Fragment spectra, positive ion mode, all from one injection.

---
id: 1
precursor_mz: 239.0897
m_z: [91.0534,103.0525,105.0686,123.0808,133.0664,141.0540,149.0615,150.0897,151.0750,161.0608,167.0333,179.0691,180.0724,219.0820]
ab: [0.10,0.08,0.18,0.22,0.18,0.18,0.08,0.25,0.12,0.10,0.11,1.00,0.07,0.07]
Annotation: Small ions: 151.0750 C9H11O2+, 141.0540 C7H9O3+, 105.0686 C8H9+, 91.0534 C7H7+. It comes off at 2.8 min.

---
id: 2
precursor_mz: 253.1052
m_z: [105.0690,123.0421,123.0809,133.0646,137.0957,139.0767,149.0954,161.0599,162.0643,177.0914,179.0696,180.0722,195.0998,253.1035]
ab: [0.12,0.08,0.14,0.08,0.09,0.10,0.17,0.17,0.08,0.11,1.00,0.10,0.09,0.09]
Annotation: Small ions: 149.0954 C10H13O+, 137.0957 C9H13O+, 105.0690 C8H9+. It comes off at 3.5 min.

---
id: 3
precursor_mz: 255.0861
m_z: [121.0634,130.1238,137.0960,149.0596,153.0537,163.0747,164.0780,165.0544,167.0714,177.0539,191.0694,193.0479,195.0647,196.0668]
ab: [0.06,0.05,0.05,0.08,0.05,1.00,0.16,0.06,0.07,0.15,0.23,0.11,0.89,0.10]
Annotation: Likely formula C12H14O6 ([M+H]+, ion C12H15O6+). Estimated probability 0.86. It comes off at 2.6 min.
Assigned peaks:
121.0634 C8H9O+ loss of C4H6O5
137.0960 C9H13O+ loss of C3H2O5
149.0596 C9H9O2+ loss of C3H6O4
153.0537 C8H9O3+ loss of C4H6O3
163.0747 C10H11O2+ loss of C2H4O4
165.0544 C9H9O3+ loss of C3H6O3
177.0539 C10H9O3+ loss of C2H6O3
191.0694 C11H11O3+ loss of CH2O2 + H2O
193.0479 C10H9O4+ loss of C2H6O2
195.0647 C10H11O4+ loss of C2H4O2

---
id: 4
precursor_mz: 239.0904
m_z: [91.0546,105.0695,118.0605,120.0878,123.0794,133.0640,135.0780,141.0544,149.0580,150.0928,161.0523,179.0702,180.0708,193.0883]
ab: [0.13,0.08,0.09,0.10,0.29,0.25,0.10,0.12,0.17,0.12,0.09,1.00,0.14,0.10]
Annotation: Ion formula probably C12H15O5+. Estimated probability 0.80. It comes off at 2.9 min.
Assigned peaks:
91.0546 C7H7+ loss of C5H8O5
105.0695 C8H9+ loss of C4H6O5
133.0640 C9H9O+ loss of C3H6O4
141.0544 C7H9O3+ loss of C5H6O2
149.0580 C9H9O2+ loss of C3H6O3
179.0702 C10H11O3+ loss of C2H4O2

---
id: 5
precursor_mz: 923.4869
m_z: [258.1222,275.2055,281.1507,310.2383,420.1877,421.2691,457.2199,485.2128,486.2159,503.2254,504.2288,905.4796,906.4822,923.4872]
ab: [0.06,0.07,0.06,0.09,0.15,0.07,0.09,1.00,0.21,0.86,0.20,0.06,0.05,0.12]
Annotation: Tentatively CC(O)CCCC=CC=CC(=O)CCCCCCCC(=O)NC(CCC(N)=O)C(=O)NC1C(O)=NCCC(O)=NC(Cc2c[nH]c3ccccc23)C(O)=NC(CO)C(O)=NCC(=O)OC1C (C46H66N8O12, [M+H]+). Likely class: Peptidomimetics. Estimated probability 0.64. It comes off at 3.8 min.
Assigned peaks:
258.1222 C14H16N3O2+
275.2055 C12H27N4O3+
923.4872 precursor
Candidates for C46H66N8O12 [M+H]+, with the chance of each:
CC(O)CCCC=CC=CC(=O)CCCCCCCC(=O)NC(CCC(N)=O)C(=O)NC1C(O)=NCCC(O)=NC(Cc2c[nH]c3ccccc23)C(O)=NC(CO)C(O)=NCC(=O)OC1C, p=64%
none of these, p=36%

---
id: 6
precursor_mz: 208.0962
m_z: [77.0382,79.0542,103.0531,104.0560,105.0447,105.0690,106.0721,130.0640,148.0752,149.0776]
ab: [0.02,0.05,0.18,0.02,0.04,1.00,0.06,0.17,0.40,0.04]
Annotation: Likely formula C11H13NO3 ([M+H]+, ion C11H14NO3+). Estimated probability 0.89. It comes off at 2.9 min.
Assigned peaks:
79.0542 C6H7+ loss of C5H7NO3
103.0531 C8H7+ loss of C3H7NO3
105.0690 C8H9+ loss of C3H5NO3
130.0640 C9H8N+ loss of C2H6O3
148.0752 C9H10NO+ loss of C2H4O2
Candidates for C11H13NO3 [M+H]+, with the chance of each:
methyl 2-oxo-2-(2-phenylethylamino)acetate, COC(=O)C(=O)NCCc1ccccc1, p=22%
3-oxo-3-(2-phenylethylamino)propanoic acid, O=C(O)CC(=O)NCCc1ccccc1 (in silico), p=14%
none of these, p=64%

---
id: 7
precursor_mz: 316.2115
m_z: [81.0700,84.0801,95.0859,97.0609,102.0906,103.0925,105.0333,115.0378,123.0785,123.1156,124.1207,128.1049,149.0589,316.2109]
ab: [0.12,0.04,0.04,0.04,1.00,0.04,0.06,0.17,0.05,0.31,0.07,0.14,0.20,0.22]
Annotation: Likely formula C16H29NO5 ([M+H]+, ion C16H30NO5+). Likely class: Fatty Acyls. Estimated probability 0.89. It comes off at 2.2 min.
Assigned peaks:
81.0700 C6H9+
84.0801 C5H10N+
102.0906 C5H12NO+
105.0333 C7H5O+
115.0378 C5H7O3+
123.1156 C9H15+ loss of C7H15NO5
149.0589 C9H9O2+ loss of C7H21NO3
316.2109 precursor
Candidates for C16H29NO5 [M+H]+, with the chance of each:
COC(=O)CCC(=O)OCCN1C(C)(C)CC(O)CC1(C)C, p=11%
CC1(C)CC(OC(=O)CCCC(=O)O)CC(C)(C)N1CCO (in silico), p=3%
COC(=O)CCC(=O)OC1CC(C)(C)N(CCO)C(C)(C)C1 (in silico), p=3%
none of these, p=83%

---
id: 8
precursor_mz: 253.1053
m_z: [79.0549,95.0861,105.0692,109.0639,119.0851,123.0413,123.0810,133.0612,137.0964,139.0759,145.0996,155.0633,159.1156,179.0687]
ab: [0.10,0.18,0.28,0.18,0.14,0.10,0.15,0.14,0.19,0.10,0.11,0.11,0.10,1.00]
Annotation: Small ions: 119.0851 C9H11+, 105.0692 C8H9+. It comes off at 3.5 min.

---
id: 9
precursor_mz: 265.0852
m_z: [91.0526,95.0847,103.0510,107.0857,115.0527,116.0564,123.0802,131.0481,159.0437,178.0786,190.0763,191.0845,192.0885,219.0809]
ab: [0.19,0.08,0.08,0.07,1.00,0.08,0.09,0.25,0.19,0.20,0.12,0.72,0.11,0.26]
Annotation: Neutral losses: C2H2O3 to 191.0845. Small ions: 95.0847 C7H11+. It comes off at 4.4 min.

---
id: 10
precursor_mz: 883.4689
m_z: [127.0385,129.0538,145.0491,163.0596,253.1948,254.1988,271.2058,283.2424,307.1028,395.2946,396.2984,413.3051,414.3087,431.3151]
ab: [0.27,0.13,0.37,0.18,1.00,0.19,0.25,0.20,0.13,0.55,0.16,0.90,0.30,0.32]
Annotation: Ion formula probably C45H71O17+. It comes off at 4.1 min.

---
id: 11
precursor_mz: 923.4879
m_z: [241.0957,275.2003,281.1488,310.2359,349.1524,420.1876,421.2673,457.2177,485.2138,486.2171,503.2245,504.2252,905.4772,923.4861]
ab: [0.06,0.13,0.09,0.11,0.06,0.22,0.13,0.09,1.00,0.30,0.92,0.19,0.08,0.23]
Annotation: Tentatively CC(O)CCCC=CC=CC(=O)CCCCCCCC(=O)NC(CCC(N)=O)C(=O)NC1C(O)=NCCC(O)=NC(Cc2c[nH]c3ccccc23)C(O)=NC(CO)C(O)=NCC(=O)OC1C (C46H66N8O12, [M+H]+). Likely class: Peptidomimetics. Estimated probability 0.64. It comes off at 3.9 min.
Assigned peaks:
241.0957 C14H13N2O2+
275.2003 C18H27O2+
310.2359 C18H32NO3+
349.1524 C21H21N2O3+
923.4861 precursor
Candidates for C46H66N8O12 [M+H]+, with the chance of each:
CC(O)CCCC=CC=CC(=O)CCCCCCCC(=O)NC(CCC(N)=O)C(=O)NC1C(O)=NCCC(O)=NC(Cc2c[nH]c3ccccc23)C(O)=NC(CO)C(O)=NCC(=O)OC1C, p=64%
none of these, p=36%

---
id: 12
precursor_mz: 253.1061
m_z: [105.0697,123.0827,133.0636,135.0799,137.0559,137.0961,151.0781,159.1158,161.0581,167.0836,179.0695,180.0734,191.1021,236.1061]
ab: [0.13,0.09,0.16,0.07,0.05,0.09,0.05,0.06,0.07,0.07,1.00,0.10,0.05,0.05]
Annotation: Ion formula probably C13H17O5+. Another ion of the same compound would help confirm this. Estimated probability 0.85. It comes off at 3.4 min.
Assigned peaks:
105.0697 C8H9+ loss of C5H8O5
133.0636 C9H9O+ loss of C4H8O4
135.0799 C9H11O+ loss of C4H6O4
137.0961 C9H13O+ loss of C4H4O4
161.0581 C10H9O2+ loss of C3H8O3
179.0695 C10H11O3+ loss of C3H6O2

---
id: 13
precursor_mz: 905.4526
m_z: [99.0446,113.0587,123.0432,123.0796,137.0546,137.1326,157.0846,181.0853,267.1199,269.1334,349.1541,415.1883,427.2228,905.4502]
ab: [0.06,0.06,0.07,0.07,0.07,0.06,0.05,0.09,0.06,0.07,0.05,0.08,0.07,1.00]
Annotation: Likely formula C47H68O17 ([M+H]+, ion C47H69O17+). It comes off at 4.2 min.

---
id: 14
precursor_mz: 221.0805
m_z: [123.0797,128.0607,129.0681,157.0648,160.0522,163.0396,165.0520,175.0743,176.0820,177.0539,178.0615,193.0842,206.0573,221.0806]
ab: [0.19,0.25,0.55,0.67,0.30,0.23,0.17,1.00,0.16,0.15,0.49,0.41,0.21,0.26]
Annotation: Likely formula C12H12O4 ([M+H]+, ion C12H13O4+). This scan alone may not settle the call. Estimated probability 0.92. It comes off at 4.3 min.
Assigned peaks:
128.0607 C10H8+•
157.0648 C11H9O+ loss of CH2O2 + H2O
175.0743 C11H11O2+ loss of CH2O2
176.0820 C11H12O2+•
177.0539 C10H9O3+ loss of C2H4O
178.0615 C10H10O3+•
193.0842 C11H13O3+ loss of CO
221.0806 precursor

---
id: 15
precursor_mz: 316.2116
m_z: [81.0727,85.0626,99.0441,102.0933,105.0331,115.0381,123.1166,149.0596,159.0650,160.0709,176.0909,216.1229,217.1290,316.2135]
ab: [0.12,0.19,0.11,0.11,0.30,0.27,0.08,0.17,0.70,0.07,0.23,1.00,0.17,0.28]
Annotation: Likely formula C16H29NO5 ([M+H]+, ion C16H30NO5+). Estimated probability 0.96. It comes off at 1.3 min.
Assigned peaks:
99.0441 C5H7O2+
105.0331 C7H5O+
115.0381 C5H7O3+
123.1166 C9H15+ loss of C7H15NO5
149.0596 C9H9O2+ loss of C7H21NO3
159.0650 C7H11O4+ loss of C9H19NO
176.0909 C7H14NO4+ loss of C9H16O
316.2135 precursor
Candidates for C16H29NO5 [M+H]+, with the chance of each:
COC(=O)CCC(=O)OCCN1C(C)(C)CC(O)CC1(C)C, p=62%
C=C(CC(=O)OC)OOCCN1C(C)(C)CC(O)CC1(C)C, p=6%
COC(=O)CCC(=O)OCCN1C(C)(C)CCC(O)C1(C)C, p=3%
none of these, p=29%

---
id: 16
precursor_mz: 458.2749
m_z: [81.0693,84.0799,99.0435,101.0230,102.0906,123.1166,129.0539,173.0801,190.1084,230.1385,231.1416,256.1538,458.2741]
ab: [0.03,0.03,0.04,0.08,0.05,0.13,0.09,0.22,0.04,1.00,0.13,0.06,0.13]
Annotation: Composition C23H40NO8+; not identified further. It comes off at 3.4 min.

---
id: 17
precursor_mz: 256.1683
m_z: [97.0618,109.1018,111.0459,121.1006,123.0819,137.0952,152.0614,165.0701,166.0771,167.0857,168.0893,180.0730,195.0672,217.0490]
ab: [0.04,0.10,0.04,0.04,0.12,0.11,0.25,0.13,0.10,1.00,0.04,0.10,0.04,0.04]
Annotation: Ion formula probably C17H22NO+. This scan alone may not settle the call. It comes off at 3.4 min.

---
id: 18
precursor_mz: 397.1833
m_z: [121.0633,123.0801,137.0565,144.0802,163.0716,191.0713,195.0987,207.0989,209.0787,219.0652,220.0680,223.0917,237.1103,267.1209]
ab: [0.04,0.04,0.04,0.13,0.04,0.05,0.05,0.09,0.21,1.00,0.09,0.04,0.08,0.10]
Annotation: Ion formula probably C20H29O8+. This scan alone may not settle the call. It comes off at 3.6 min.

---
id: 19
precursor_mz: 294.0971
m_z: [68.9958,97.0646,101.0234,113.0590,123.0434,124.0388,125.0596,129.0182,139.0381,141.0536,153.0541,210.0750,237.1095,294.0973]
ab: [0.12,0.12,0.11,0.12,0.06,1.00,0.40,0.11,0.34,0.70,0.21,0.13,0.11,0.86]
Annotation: Ranked ion formulas (unconfirmed): C14H16NO6+ (83% of fragment height). The first would be C14H15NO6 as [M+H]+. Under C14H16NO6+: peaks explained: 210.0750 C10H12NO4+, 153.0541 C8H9O3+, 141.0536 C7H9O3+, 139.0381 C7H7O3+, 129.0182 C5H5O4+, 125.0596 C7H9O2+, 124.0388 C6H6NO2+, 113.0590 C6H9O2+, 101.0234 C4H5O3+, 97.0646 C6H9O+, 68.9958 C3HO2+. It comes off at 0.4 min.

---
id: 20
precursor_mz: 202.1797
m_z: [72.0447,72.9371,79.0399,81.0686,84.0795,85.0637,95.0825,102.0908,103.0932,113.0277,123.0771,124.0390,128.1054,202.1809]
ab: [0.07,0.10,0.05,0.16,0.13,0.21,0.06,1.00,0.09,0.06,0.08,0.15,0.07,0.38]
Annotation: Composition C11H24NO2+; not identified further. This scan alone may not settle the call. Estimated probability 0.96. It comes off at 0.3 min.
Assigned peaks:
72.0447 C3H6NO+ loss of C8H18O
81.0686 C6H9+ loss of C5H15NO2
84.0795 C5H10N+ loss of C6H14O2
85.0637 C5H9O+ loss of C6H15NO
102.0908 C5H12NO+ loss of C6H12O
128.1054 C7H14NO+ loss of C4H10O
202.1809 precursor
Candidates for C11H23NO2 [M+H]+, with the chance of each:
4-Hydroxy-1-(2-hydroxyethyl)-2,2,6,6-tetramethylpiperidine, CC1(C)CC(O)CC(C)(C)N1CCO, p=21%
none of these, p=79%

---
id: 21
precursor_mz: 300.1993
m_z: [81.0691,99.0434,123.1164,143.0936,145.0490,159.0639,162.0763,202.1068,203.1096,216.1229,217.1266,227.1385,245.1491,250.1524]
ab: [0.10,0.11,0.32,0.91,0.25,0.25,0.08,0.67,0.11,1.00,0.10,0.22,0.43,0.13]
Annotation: Small ions: 123.1164 C9H15+, 99.0434 C5H7O2+, 81.0691 C6H9+. It comes off at 2.6 min.

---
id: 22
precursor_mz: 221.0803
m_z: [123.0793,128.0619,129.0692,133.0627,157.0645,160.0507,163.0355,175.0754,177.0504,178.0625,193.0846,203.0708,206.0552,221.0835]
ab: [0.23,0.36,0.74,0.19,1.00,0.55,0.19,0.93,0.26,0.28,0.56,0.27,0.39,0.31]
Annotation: Likely formula C12H12O4 ([M+H]+, ion C12H13O4+). This scan alone may not settle the call. Estimated probability 0.92. It comes off at 4.3 min.
Assigned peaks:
128.0619 C10H8+•
129.0692 C10H9+ loss of C2H4O4
157.0645 C11H9O+ loss of CH2O2 + H2O
160.0507 C10H8O2+•
175.0754 C11H11O2+ loss of CH2O2
178.0625 C10H10O3+•
193.0846 C11H13O3+ loss of CO

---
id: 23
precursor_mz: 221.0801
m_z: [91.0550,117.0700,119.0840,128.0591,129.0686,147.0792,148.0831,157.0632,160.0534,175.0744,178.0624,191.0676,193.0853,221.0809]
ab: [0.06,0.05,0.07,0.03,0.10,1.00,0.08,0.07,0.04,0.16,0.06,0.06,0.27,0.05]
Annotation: Likely formula C12H12O4 ([M+H]+, ion C12H13O4+). Estimated probability 0.81. It comes off at 3.5 min.
Assigned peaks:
117.0700 C9H9+ loss of C3H4O4
119.0840 C9H11+ loss of C3H2O4
129.0686 C10H9+ loss of C2H4O4
147.0792 C10H11O+ loss of C2H2O3
157.0632 C11H9O+ loss of CH2O2 + H2O
175.0744 C11H11O2+ loss of CH2O2
193.0853 C11H13O3+ loss of CO
221.0809 precursor

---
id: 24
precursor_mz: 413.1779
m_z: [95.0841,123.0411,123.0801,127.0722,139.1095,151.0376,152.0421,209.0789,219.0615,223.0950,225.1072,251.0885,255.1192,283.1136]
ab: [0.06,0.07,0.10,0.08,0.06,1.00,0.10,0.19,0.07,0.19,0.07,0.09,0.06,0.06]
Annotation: No annotation. It comes off at 3.7 min.

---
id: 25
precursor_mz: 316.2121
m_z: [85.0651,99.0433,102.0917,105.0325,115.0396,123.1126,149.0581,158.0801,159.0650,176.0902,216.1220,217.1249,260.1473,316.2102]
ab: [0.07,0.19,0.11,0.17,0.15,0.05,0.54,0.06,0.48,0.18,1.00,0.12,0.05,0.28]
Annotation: [M+H]+ of C16H29NO5; a weak lead is COC(=O)CCC(=O)OCCN1C(C)(C)CC(O)CC1(C)C or something close to it. Estimated probability 0.52. It comes off at 1.3 min.
Assigned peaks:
85.0651 C5H9O+
99.0433 C5H7O2+
102.0917 C5H12NO+
105.0325 C7H5O+
149.0581 C9H9O2+ loss of C7H21NO3
158.0801 C7H12NO3+ loss of C9H18O2
159.0650 C7H11O4+ loss of C9H19NO
176.0902 C7H14NO4+ loss of C9H16O
216.1220 C10H18NO4+ loss of C6H12O
260.1473 C12H22NO5+ loss of C4H8
316.2102 precursor
Candidates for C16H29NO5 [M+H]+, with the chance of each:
COC(=O)CCC(=O)OCCN1C(C)(C)CC(O)CC1(C)C, p=41%
C=C(CC(=O)OC)OOCCN1C(C)(C)CC(O)CC1(C)C, p=7%
COC(=O)CCC(=O)OCCN1C(C)(C)CCC(O)C1(C)C, p=5%
none of these, p=47%

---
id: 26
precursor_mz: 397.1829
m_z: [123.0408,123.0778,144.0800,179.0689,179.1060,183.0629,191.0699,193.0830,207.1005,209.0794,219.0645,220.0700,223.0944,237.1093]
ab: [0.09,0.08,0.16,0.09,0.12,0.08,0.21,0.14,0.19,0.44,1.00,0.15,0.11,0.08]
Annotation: Small ions: 144.0800 C10H10N+. It comes off at 3.6 min.

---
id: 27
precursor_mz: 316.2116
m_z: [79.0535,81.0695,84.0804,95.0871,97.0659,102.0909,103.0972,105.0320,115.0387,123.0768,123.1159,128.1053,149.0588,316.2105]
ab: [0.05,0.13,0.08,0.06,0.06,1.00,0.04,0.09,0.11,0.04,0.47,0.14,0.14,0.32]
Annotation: Likely formula C16H29NO5 ([M+H]+, ion C16H30NO5+). Likely class: Fatty Acyls. Estimated probability 0.89. It comes off at 2.2 min.
Assigned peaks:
79.0535 C6H7+
81.0695 C6H9+
84.0804 C5H10N+
102.0909 C5H12NO+
105.0320 C7H5O+
115.0387 C5H7O3+
123.1159 C9H15+ loss of C7H15NO5
149.0588 C9H9O2+ loss of C7H21NO3
316.2105 precursor
Candidates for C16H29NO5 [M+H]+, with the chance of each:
COC(=O)CCC(=O)OCCN1C(C)(C)CC(O)CC1(C)C, p=11%
CC1(C)CC(OC(=O)CCCC(=O)O)CC(C)(C)N1CCO (in silico), p=3%
COC(=O)CCC(=O)OC1CC(C)(C)N(CCO)C(C)(C)C1 (in silico), p=3%
none of these, p=83%

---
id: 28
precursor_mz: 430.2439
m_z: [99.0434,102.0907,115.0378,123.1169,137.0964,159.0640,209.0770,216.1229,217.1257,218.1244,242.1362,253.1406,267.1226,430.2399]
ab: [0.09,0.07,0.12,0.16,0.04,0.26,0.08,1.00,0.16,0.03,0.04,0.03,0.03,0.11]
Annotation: Composition C21H36NO8+; not identified further. It comes off at 3.0 min.

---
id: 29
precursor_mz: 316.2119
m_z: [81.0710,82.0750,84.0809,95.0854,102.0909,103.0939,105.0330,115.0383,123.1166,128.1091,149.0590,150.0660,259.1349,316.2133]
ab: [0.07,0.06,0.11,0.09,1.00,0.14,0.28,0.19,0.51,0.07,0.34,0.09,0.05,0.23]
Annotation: Likely formula C16H29NO5 ([M+H]+, ion C16H30NO5+). Likely class: Fatty Acyls. Estimated probability 0.89. It comes off at 2.2 min.
Assigned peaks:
84.0809 C5H10N+
95.0854 C7H11+
102.0909 C5H12NO+
105.0330 C7H5O+
115.0383 C5H7O3+
123.1166 C9H15+ loss of C7H15NO5
149.0590 C9H9O2+ loss of C7H21NO3
316.2133 precursor
Candidates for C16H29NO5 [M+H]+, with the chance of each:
COC(=O)CCC(=O)OCCN1C(C)(C)CC(O)CC1(C)C, p=21%
COC(=O)CCC(=O)OC1CC(C)(C)N(CCO)C(C)(C)C1 (in silico), p=6%
none of these, p=73%

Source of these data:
Organism: Acrodontium salmoneum
MS platform: impact HD
Preparation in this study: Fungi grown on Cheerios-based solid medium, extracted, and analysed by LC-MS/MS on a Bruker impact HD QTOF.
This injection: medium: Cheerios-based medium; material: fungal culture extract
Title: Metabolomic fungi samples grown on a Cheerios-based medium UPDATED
Keywords: Metabolomic, fungi, Microbes, Cheerios
